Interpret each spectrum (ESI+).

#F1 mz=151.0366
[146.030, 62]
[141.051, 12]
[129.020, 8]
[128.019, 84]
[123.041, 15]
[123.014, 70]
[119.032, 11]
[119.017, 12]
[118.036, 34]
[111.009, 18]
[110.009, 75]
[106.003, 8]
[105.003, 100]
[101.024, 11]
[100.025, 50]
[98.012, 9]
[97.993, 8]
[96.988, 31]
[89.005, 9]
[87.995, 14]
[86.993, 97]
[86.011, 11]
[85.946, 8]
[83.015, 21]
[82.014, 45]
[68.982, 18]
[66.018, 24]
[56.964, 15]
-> Mass differences fit CO to 123.041. Retention 0.8 min.

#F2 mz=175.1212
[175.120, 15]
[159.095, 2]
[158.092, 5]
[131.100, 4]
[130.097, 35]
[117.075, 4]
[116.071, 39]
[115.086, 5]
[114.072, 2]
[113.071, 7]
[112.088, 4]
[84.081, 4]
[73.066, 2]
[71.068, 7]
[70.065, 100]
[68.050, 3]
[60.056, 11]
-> [M+H]+ of C6H14N4O2, probably Arginine, NC(N)=NCCCC(N)C(=O)O. Class: Carboxylic acids and derivatives. Retention 0.8 min.
Fragment ions: 70.065: C4H8N+; 84.081: C5H10N+; 113.071: C5H9N2O+; 115.086: C5H11N2O+; 116.071: C5H10NO2+; 130.097: C5H12N3O+; 158.092: C6H12N3O2+; 175.120: C6H15N4O2+ precursor
Ranked candidates for C6H14N4O2 [M+H]+: Arginine, NC(N)=NCCCC(N)C(=O)O 83%; none of these 17%

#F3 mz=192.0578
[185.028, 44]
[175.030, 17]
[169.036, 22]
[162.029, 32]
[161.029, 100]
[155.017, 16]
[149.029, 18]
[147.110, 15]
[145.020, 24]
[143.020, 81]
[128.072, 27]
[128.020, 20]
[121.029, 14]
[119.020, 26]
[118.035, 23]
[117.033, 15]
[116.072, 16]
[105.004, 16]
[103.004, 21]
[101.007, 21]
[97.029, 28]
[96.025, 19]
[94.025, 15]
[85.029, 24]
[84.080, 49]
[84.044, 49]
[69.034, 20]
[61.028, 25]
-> Mass differences fit NH3 to 175.030. Retention 0.8 min.

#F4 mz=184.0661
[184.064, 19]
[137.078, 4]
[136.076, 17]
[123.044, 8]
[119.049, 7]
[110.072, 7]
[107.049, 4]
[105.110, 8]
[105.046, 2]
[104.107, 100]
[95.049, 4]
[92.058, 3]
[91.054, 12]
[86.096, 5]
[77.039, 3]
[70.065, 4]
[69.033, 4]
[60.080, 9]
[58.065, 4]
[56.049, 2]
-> Ion C5H14NO4S+, likely [M+H]+ of C5H13NO4S; structure open. Class: Organic sulfuric acids and derivatives. Retention 0.9 min.
Fragment ions: 60.080: C3H10N+; 86.096: C5H12N+; 104.107: C5H14NO+; 184.064: C5H14NO4S+ precursor
Ranked candidates for C5H13NO4S [M+H]+: choline sulfate, C[N+](C)(C)CCOS(=O)(=O)[O-] 43%; none of these 57%

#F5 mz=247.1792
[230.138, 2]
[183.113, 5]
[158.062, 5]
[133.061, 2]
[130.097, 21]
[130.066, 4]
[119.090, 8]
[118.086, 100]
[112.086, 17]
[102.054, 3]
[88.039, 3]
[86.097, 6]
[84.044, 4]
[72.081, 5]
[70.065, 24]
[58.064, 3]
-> Candidate ion formulas, none certain: C10H23N4O3+ 0.09. Fragments with one fitting formula: 86.097 C5H12N+, 72.081 C4H10N+, 70.065 C4H8N+. Retention 1.0 min.

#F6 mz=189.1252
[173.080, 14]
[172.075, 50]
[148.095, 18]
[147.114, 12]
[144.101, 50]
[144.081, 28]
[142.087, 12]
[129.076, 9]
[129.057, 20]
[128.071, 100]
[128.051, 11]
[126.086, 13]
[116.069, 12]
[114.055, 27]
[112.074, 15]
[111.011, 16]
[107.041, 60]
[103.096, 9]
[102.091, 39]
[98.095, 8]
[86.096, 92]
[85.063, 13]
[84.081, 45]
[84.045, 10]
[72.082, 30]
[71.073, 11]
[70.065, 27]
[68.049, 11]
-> Ion C8H17N2O3+, likely [M+H]+ of C8H16N2O3; structure open. Retention 1.0 min.
Fragment ions: 68.049: C4H6N+; 70.065: C4H8N+; 72.082: C4H10N+; 84.045: C4H6NO+; 84.081: C5H10N+; 86.096: C5H12N+; 98.095: C6H12N+; 102.091: C5H12NO+; 112.074: C6H10NO+; 114.055: C5H8NO2+; 128.071: C6H10NO2+; 144.101: C7H14NO2+

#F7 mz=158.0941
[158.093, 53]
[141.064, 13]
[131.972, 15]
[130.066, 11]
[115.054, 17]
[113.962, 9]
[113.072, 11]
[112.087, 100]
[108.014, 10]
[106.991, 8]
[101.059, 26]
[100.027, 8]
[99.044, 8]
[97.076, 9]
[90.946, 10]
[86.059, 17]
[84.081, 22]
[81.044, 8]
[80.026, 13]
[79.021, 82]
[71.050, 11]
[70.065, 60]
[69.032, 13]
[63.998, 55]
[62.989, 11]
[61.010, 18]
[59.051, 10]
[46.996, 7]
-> Ion C6H12N3O2+, likely [M+H]+ of C6H11N3O2; structure open. Retention 1.0 min.
Fragment ions: 69.032: C4H5O+; 70.065: C4H8N+; 71.050: C4H7O+; 81.044: C4H5N2+; 84.081: C5H10N+; 86.059: C4H8NO+; 97.076: C5H9N2+; 99.044: C5H7O2+; 101.059: C5H9O2+; 112.087: C5H10N3+; 113.072: C5H9N2O+; 158.093: C6H12N3O2+ precursor

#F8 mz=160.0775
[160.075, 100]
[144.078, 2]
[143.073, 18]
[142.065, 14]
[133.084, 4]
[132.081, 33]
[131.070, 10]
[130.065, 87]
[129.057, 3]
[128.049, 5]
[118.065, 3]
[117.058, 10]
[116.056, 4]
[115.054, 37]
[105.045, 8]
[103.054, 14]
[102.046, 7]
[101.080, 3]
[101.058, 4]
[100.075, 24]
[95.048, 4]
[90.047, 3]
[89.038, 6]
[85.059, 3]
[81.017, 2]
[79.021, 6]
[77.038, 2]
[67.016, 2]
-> [M+H]+ of C10H9NO; best candidate, uncertain: quinolin-4-ylmethanol, OCc1ccnc2ccccc12. Class: Quinolines and derivatives. Retention 1.1 min.
Fragment ions: 89.038: C7H5+; 95.048: C6H7O+; 103.054: C8H7+; 115.054: C9H7+; 128.049: C9H6N+; 130.065: C9H8N+; 132.081: C9H10N+; 142.065: C10H8N+; 143.073: C10H9N+•; 160.075: C10H10NO+ precursor
Ranked candidates for C10H9NO [M+H]+: quinolin-4-ylmethanol, OCc1ccnc2ccccc12 58%; none of these 42%

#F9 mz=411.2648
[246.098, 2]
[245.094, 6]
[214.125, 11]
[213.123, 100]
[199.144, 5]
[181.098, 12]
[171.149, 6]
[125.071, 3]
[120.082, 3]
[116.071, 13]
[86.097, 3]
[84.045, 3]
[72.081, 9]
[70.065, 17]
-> Likely CC(C)C(N)C(=O)NC(C(=O)N1CCCC1C(=O)N1CCCC1C(=O)O)C(C)C or a close isomer (C20H34N4O5, [M+H]+). Class: Polypeptides. Retention 1.1 min.
Fragment ions: 70.065: C4H8N+; 72.081: C4H10N+; 116.071: C5H10NO2+; 171.149: C9H19N2O+; 181.098: C9H13N2O2+; 199.144: C10H19N2O2+; 213.123: C10H17N2O3+
Ranked candidates for C20H34N4O5 [M+H]+: CC(C)C(N)C(=O)NC(C(=O)N1CCCC1C(=O)N1CCCC1C(=O)O)C(C)C 74%; none of these 26%

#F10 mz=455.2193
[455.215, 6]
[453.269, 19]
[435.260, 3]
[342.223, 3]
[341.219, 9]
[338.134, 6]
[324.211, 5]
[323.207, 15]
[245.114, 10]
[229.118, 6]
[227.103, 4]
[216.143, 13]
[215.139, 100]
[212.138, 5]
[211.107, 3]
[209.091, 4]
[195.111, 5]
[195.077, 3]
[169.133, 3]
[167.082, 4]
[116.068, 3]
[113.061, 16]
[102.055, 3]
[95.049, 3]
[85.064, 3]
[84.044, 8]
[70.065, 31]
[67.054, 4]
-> Ion C20H31N4O8+, likely [M+H]+ of C20H30N4O8; structure open. A better scan would help confirm this. Retention 1.2 min.
Fragment ions: 67.054: C5H7+; 70.065: C4H8N+; 84.044: C4H6NO+; 167.082: C8H11N2O2+; 212.138: C10H18N3O2+; 215.139: C10H19N2O3+; 229.118: C10H17N2O4+; 245.114: C10H17N2O5+; 338.134: C15H20N3O6+; 455.215: C20H31N4O8+ precursor
Ranked candidates for C20H30N4O8 [M+H]+: CC(C)C(NC(=O)C1CCCN1C(=O)C(CCC(=O)O)NC(=O)C1CCC(=O)N1)C(=O)O (in silico) 16%; none of these 84%

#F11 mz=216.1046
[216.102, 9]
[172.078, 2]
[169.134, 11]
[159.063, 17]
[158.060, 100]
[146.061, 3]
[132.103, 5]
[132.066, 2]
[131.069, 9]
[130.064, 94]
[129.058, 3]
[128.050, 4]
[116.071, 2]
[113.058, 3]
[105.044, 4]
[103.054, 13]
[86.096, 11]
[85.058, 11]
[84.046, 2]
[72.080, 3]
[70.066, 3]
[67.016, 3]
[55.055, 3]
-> Ion C13H14NO2+, likely [M+H]+ of C13H13NO2; structure open. Retention 1.2 min.
Fragment ions: 103.054: C8H7+; 130.064: C9H8N+; 158.060: C10H8NO+; 216.102: C13H14NO2+ precursor

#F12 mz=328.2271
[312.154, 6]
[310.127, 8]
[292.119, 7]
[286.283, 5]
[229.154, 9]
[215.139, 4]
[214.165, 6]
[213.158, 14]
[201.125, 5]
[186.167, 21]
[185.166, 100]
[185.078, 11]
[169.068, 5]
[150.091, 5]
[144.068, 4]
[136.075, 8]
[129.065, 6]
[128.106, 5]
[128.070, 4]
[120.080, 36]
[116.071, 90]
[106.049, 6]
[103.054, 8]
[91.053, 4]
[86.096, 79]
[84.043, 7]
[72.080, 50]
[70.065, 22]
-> Composition C16H30N3O4+; not identified further. Class: Carboxylic acids and derivatives. Retention 1.3 min.
Fragment ions: 70.065: C4H8N+; 72.080: C4H10N+; 84.043: C4H6NO+; 86.096: C5H12N+; 91.053: C7H7+; 103.054: C8H7+; 106.049: C3H8NO3+; 116.071: C5H10NO2+; 120.080: C8H10N+; 128.070: C6H10NO2+; 128.106: C7H14NO+; 129.065: C5H9N2O2+; 136.075: C8H10NO+; 150.091: C9H12NO+; 185.078: C7H11N3O3+•; 213.158: C11H21N2O2+; 215.139: C10H19N2O3+; 229.154: C11H21N2O3+

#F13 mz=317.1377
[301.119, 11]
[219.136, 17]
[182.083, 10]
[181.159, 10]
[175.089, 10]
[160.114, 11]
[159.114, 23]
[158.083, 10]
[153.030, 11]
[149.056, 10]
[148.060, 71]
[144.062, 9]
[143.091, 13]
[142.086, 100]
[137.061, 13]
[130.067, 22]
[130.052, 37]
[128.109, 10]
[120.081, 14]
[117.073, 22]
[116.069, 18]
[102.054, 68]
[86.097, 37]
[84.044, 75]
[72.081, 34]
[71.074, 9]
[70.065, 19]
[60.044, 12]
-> Tentative composition C13H21N2O7+. Class: Carboxylic acids and derivatives. Retention 1.4 min.
Fragment ions: 60.044: C2H6NO+; 70.065: C4H8N+; 72.081: C4H10N+; 84.044: C4H6NO+; 86.097: C5H12N+; 102.054: C4H8NO2+; 120.081: C8H10N+; 130.052: C8H6N2+•; 142.086: C7H12NO2+; 148.060: C5H10NO4+; 149.056: C4H9N2O4+; 158.083: C10H10N2+•; 159.114: C7H15N2O2+; 181.159: C12H21O+

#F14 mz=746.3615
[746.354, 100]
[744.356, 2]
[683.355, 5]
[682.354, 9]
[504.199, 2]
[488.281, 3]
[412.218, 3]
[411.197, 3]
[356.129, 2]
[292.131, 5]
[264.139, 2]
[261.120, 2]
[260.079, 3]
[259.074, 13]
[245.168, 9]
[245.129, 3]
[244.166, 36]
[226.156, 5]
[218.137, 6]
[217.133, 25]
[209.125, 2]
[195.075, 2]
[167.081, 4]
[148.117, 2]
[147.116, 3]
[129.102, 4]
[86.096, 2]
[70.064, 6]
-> Ion C35H52N7O9S+, likely [M+H]+ of C35H51N7O9S; structure open. Class: Polypeptides. Retention 1.5 min.
Fragment ions: 70.064: C4H8N+; 86.096: C5H12N+; 129.102: C6H13N2O+; 147.116: C11H15+; 167.081: C8H11N2O2+; 195.075: C9H11N2O3+; 209.125: C6H17N4O4+; 217.133: C13H17N2O+; 244.166: C11H22N3O3+; 746.354: C35H52N7O9S+ precursor
Ranked candidates for C35H51N7O9S [M+H]+: CS(=O)CCC(NC(=O)C1CCC(=O)N1)C(=O)N1CCCC1C(=O)NC(Cc1ccccc1)C(=O)N1CCCC1C(=O)NC(CCCCN)C(=O)O (in silico) 20%; none of these 80%

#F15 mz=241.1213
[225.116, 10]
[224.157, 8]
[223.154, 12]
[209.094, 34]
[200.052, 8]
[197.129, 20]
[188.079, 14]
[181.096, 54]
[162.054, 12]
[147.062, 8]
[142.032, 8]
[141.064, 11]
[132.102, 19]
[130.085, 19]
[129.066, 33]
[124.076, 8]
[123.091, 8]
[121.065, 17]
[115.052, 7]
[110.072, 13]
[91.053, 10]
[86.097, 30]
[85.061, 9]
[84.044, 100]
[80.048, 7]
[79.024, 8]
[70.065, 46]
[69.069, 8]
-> Ion C11H17N2O4+, likely [M+H]+ of C11H16N2O4; structure open. Retention 1.5 min.
Fragment ions: 70.065: C4H8N+; 84.044: C4H6NO+; 86.097: C5H12N+; 121.065: C8H9O+; 123.091: C7H11N2+; 124.076: C7H10NO+; 129.066: C5H9N2O2+; 130.085: C6H12NO2+; 132.102: C6H14NO2+; 162.054: C9H8NO2+; 181.096: C9H13N2O2+; 197.129: C10H17N2O2+

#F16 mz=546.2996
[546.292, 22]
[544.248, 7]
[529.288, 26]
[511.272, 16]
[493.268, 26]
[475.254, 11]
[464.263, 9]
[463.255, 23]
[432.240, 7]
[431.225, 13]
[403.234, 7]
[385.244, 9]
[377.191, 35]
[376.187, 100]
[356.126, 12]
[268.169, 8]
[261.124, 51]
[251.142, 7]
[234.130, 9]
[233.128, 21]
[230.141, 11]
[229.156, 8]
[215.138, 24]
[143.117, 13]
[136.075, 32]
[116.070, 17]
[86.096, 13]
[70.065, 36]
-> Tentative composition C27H40N5O7+. Retention 1.5 min.
Fragment ions: 70.065: C4H8N+; 86.096: C5H12N+; 116.070: C5H10NO2+; 136.075: C8H10NO+; 143.117: C7H15N2O+; 215.138: C10H19N2O3+; 230.141: C14H18N2O+•; 233.128: C13H17N2O2+; 251.142: C18H19O+; 261.124: C14H17N2O3+; 268.169: C18H22NO+; 356.126: C20H20O6+•; 376.187: C19H26N3O5+; 385.244: C18H33N4O5+; 431.225: C22H31N4O5+; 463.255: C23H35N4O6+; 475.254: C24H35N4O6+; 493.268: C27H35N5O4+•; 529.288: C27H39N5O6+•; 546.292: C27H40N5O7+ precursor
Ranked candidates for C27H39N5O7 [M+H]+: CC(N)C(=O)NC(C(=O)N1CCCC1C(=O)NC(Cc1ccc(O)cc1)C(=O)N1CCCC1C(=O)O)C(C)C 9%; CCCC(NC(=O)C(C)N)C(=O)N1CCCC1C(=O)NC(Cc1ccc(O)cc1)C(=O)N1CCCC1C(=O)O (in silico) 5%; none of these 86%

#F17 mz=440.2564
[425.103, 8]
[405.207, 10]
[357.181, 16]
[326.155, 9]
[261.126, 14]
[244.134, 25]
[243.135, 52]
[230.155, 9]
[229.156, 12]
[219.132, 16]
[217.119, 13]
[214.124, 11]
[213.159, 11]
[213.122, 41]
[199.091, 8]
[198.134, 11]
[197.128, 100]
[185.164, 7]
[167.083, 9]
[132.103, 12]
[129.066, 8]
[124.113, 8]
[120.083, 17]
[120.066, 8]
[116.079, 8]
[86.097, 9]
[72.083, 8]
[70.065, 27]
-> Tentative composition C25H34N3O4+. The call may need more than this one scan. Retention 1.6 min.
Fragment ions: 70.065: C4H8N+; 86.097: C5H12N+; 120.066: C4H10NO3+; 124.113: C8H14N+; 129.066: C5H9N2O2+; 185.164: C10H21N2O+; 197.128: C10H17N2O2+; 213.122: C10H17N2O3+; 213.159: C11H21N2O2+; 217.119: C9H17N2O4+; 219.132: C9H19N2O4+; 229.156: C14H19N3+•; 230.155: C15H20NO+; 243.135: C11H19N2O4+; 326.155: C23H20NO+; 357.181: C20H25N2O4+
Ranked candidates for C25H33N3O4 [M+H]+: COC(=O)C(Cc1ccccc1)NC(=O)C(CC(C)C)NC(=O)C(N)Cc1ccccc1 13%; COC(=O)C(Cc1ccccc1)NC(=O)C(Cc1ccccc1)NC(=O)C(N)CC(C)C (in silico) 3%; none of these 84%

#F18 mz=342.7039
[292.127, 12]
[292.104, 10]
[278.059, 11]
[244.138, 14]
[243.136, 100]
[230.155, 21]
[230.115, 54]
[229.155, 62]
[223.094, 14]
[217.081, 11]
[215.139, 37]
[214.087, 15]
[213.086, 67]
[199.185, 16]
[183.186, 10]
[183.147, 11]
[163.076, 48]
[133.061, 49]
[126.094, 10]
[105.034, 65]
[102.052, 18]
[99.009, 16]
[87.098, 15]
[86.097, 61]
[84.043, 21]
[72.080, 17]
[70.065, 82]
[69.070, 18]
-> Fragments with one fitting formula: 99.009 C4H3O3+, 86.097 C5H12N+, 72.080 C4H10N+, 70.065 C4H8N+, 69.070 C5H9+. Retention 1.8 min.

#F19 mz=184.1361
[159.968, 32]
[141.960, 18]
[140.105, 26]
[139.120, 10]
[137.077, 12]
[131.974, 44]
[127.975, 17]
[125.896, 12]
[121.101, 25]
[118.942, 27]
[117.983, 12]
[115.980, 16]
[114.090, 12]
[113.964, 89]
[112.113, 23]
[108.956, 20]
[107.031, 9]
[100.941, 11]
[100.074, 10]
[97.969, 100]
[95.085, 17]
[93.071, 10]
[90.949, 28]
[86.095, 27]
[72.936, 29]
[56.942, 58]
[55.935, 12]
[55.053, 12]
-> Mass differences fit C3H9NO2 to 93.071. Retention 1.8 min.

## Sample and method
Organism or sample type: Stachybotrys
MS platform: Xevo G2 Q-Tof
Study design: Saprobic Stachybotrys fungi isolated from semi-arid regions of Brazil were cultured with different additives, likely to induce spirolactam/spirolactone metabolites. Each treatment has a matching blank (medium) sample.
Study: Stachybotrys at
